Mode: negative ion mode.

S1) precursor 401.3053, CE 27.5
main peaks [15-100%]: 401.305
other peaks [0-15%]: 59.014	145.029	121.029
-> Tentative composition C26H41O3-.
Peak formulas, by exact mass: 59.014 C2H3O2-; 121.029 C7H5O2-; 145.029 C9H5O2-; 401.305 precursor
Possible structures for C26H42O3 [M-H]- (probability): 14% COC(=O)CCC(C)C1CCC2C3CCC4CC(C)CCC4(C)C3=CC(O)C12C; 86% not listed

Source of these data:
Species named by the depositors: Salix chienii
Mass spectrometer: Q Exactive
Project: Reference metabolome of Salix chienii, several tissues, redundant spectra removed
